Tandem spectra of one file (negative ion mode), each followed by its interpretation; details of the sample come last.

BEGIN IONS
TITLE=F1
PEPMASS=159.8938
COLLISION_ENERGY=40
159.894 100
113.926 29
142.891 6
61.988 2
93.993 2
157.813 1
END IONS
Likely inorganic or metal-containing ion. (p = 0.80). Elutes at 20.7 min.

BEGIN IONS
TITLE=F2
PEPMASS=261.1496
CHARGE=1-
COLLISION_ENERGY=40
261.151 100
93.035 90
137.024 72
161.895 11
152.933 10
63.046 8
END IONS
[M-H]- of C16H22O3, probably Homosalate, CC1CC(OC(=O)c2ccccc2O)CC(C)(C)C1. Likely class: Benzene and substituted derivatives. (p = 0.81). Elutes at 20.7 min.
Chance of each structure for C16H22O3 [M-H]-: Homosalate, CC1CC(OC(=O)c2ccccc2O)CC(C)(C)C1 0.81 | none of these 0.19
Assigned peaks: 63.046: C2H7O2- | 93.035: C6H5O- (*c1ccccc1O) | 137.024: C7H5O3- (*OC(=O)c1ccccc1O) | 261.151: C16H21O3- (precursor)

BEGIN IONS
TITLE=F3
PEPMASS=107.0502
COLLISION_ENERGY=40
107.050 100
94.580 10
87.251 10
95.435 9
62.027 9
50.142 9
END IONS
Tentative composition C7H7O-. Possibly formed in the source. Elutes at 20.8 min.

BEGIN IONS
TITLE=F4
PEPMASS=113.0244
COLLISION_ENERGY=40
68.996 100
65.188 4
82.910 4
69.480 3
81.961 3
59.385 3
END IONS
Likely formula C5H6O3 ([M-H]-, ion C5H5O3-). Much of the strong signal is not assigned to this ion. The spectrum may be mixed. Elutes at 20.9 min.

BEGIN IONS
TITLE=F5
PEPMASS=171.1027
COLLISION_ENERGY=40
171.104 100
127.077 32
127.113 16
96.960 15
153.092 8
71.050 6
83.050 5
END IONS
Tentative composition C9H15O3-. (p = 0.90) The spectrum may be mixed. Elutes at 20.9 min.
Assigned peaks: 71.050: C4H7O- | 83.050: C5H7O- (loss of C4H8O2) | 127.077: C7H11O2- (loss of C2H4O) | 127.113: C8H15O- (loss of CO2) | 153.092: C9H13O2- (loss of H2O) | 171.104: C9H15O3- (precursor)

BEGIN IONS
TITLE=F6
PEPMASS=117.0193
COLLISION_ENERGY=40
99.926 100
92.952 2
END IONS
Tentative composition C4H5O4-. The spectrum may be mixed. Elutes at 20.9 min.

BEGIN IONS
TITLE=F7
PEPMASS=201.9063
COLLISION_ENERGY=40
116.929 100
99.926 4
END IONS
Likely inorganic or metal-containing ion. (p = 0.65). Elutes at 21.0 min.

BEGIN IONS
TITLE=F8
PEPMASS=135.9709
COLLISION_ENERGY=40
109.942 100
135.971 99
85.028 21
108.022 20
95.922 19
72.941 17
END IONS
Likely inorganic or metal-containing ion. (p = 0.65) The spectrum may be mixed. Elutes at 21.0 min.

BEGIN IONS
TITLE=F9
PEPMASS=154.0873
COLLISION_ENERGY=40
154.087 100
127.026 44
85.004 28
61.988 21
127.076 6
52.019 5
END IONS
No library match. No confident formula. Mass differences fit HCN to 127.076. Elutes at 21.1 min.

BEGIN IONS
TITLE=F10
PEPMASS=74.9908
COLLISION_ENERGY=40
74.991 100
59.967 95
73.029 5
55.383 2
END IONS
Likely formula C2H4OS ([M-H]-, ion C2H3OS-). (p = 0.88) The spectrum may be mixed. Elutes at 21.1 min.
Chance of each structure for C2H4OS [M-H]-: Thioacetic acid, CC(=O)S 0.49 | none of these 0.51

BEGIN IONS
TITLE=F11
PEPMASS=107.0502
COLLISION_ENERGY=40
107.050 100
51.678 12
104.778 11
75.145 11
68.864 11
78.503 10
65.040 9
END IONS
Tentative composition C7H7O-. Possibly formed in the source. Elutes at 21.1 min.

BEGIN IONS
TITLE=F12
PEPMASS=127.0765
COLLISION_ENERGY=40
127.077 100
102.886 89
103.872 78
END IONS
Tentative composition C7H11O2-. Possibly formed in the source. Elutes at 21.1 min.

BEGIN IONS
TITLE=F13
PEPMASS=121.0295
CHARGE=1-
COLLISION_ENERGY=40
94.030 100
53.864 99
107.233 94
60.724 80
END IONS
The ion is C7H5O2-. Possibly formed in the source. Much of the strong signal is not assigned to this ion. Elutes at 21.2 min.

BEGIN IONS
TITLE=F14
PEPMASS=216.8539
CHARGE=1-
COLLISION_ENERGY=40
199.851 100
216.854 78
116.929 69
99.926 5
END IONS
Likely inorganic or metal-containing ion. (p = 0.80). Elutes at 21.2 min.

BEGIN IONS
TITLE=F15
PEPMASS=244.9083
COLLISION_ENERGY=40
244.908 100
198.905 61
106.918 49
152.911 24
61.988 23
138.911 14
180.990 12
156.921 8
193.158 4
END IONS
Likely inorganic or metal-containing ion. (p = 0.80) The spectrum may be mixed. Elutes at 21.2 min.

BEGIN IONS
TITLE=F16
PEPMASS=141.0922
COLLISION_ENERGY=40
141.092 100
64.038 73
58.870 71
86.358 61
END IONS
The ion is C8H13O2-. Possibly formed in the source. Much of the strong signal is not assigned to this ion. The spectrum may be mixed. Elutes at 21.2 min.

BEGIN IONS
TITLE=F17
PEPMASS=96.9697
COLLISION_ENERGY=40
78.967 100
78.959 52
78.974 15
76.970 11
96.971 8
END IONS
Likely inorganic or metal-containing ion. (p = 0.80). Elutes at 21.3 min.

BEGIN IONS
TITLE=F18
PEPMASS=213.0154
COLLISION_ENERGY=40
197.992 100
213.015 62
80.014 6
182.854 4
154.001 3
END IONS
Likely formula C7H6N2O6 ([M-H]-, ion C7H5N2O6-). Likely class: Phenols. (p = 0.86). Elutes at 21.3 min.
Assigned peaks: 80.014: C4H2NO- | 213.015: C7H5N2O6- (precursor)

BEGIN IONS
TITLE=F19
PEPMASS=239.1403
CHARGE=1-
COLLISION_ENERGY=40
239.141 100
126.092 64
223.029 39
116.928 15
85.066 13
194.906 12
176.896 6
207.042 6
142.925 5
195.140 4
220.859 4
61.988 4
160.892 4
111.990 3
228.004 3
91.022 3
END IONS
Tentative composition C12H19N2O3-. (p = 0.62). Elutes at 21.3 min.
Assigned peaks: 85.066: C5H9O- | 126.092: C7H12NO- | 239.141: C12H19N2O3- (precursor)

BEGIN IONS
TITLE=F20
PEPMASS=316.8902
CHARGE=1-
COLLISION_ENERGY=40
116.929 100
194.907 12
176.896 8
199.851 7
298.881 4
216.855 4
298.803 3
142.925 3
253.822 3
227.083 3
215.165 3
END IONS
Likely inorganic or metal-containing ion. (p = 0.80). Elutes at 21.4 min.

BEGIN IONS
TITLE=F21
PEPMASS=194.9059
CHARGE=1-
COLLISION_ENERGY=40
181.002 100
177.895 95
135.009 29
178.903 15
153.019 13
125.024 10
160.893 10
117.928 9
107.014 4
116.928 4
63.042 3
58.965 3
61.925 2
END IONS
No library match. No confident formula. Elutes at 21.4 min.

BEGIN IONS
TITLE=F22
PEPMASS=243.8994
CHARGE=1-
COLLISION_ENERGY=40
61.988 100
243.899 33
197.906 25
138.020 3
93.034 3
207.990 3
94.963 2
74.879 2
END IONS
Likely inorganic or metal-containing ion. A better scan would help confirm this. (p = 0.78). Elutes at 21.5 min.

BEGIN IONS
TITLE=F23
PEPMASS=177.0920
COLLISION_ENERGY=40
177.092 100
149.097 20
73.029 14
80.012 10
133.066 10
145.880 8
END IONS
Likely formula C11H14O2 ([M-H]-, ion C11H13O2-). (p = 0.78). Elutes at 21.5 min.
Assigned peaks: 73.029: C3H5O2- | 133.066: C9H9O- (loss of C2H4O) | 149.097: C10H13O- (loss of CO) | 177.092: C11H13O2- (precursor)

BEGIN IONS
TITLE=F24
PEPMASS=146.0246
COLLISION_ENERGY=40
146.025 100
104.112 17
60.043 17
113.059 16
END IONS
Tentative composition C8H4NO2-. Elutes at 21.6 min.

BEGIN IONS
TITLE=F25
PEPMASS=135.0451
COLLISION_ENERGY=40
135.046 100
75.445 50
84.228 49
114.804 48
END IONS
The ion is C8H7O2-. A better scan would help confirm this. The spectrum may be mixed. Elutes at 21.7 min.

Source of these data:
Mass spectrometer: Thermo Q Exactive HF-X Orbitrap
Preparation in this study: Serum extracted with 10 volumes ice-cold 80% methanol with 13C6-hippuric acid internal standard; HILIC (SeQuant ZIC-pHILIC) LC-MS on Q Exactive HF-X, full MS with polarity switching; pooled QC with data-dependent MS/MS.
Sample: method: negative ion data-dependent MS/MS; run type: pooled QC; chromatography: HILIC; SeQuant ZIC- pHILIC (150 x 2.1mm,5um); material: Blood (serum)
Title: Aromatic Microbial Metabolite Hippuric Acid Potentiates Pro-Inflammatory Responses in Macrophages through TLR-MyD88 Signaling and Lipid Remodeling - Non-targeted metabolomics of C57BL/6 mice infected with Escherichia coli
